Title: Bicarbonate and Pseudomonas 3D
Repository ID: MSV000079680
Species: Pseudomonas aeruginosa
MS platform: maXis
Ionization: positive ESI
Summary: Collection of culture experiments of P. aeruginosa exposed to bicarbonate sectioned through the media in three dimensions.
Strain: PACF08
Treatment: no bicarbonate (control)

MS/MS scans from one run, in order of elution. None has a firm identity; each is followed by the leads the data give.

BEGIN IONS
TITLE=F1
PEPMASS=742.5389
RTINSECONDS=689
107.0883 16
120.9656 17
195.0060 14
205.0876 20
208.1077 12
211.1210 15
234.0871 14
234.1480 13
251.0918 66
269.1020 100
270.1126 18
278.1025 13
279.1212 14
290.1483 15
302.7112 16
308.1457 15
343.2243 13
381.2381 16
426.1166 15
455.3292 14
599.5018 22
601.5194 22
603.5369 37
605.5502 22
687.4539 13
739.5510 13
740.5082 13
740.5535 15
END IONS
Best ion formula, uncertain: C41H77NO8P+. Estimated probability 0.57.
Peaks:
605.5502: C39H73O4+ (loss of C2H4NO4P)
603.5369: C39H71O4+ (loss of C2H6NO4P)
601.5194: C39H69O4+ (loss of C2H8NO4P)
599.5018: C39H67O4+ (loss of C2H10NO4P)
455.3292: C26H48O4P+
381.2381: C18H38O6P+
279.1212: C15H19O5+
278.1025: C14H16NO5+
270.1126: C16H16NO3+
251.0918: C13H15O5+
234.1480: C14H20NO2+
234.0871: C9H17NO4P+
211.1210: C11H17NO3+•
208.1077: C8H19NO3P+
205.0876: C15H11N+•

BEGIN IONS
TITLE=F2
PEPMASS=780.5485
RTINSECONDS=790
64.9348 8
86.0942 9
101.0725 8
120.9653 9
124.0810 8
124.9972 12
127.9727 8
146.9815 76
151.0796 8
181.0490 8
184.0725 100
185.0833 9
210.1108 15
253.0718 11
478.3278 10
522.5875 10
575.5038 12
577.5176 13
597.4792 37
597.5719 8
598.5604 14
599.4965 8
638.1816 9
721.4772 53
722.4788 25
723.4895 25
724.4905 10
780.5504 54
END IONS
Ion C44H79NO8P+, likely [M+H]+ of C44H78NO8P; structure open. Estimated probability 0.76.
Peaks:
780.5504: C44H79NO8P+ precursor
723.4895: C41H72O8P+ (loss of C3H7N)
721.4772: C41H70O8P+ (loss of C3H9N)
577.5176: C37H69O4+
575.5038: C37H67O4+
478.3278: C24H49NO6P+
210.1108: C11H16NO3+
184.0725: C5H15NO4P+
181.0490: C9H9O4+

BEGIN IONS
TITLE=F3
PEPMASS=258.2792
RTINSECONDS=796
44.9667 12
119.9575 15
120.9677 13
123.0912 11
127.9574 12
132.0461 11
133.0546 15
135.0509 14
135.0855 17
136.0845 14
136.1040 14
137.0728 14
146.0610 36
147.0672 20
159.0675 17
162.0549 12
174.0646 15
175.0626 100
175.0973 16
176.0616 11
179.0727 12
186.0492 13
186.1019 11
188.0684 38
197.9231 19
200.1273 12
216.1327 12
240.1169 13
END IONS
Best ion formula, uncertain: C16H36NO+. Some main peaks are unassigned, so the spectrum may be mixed.
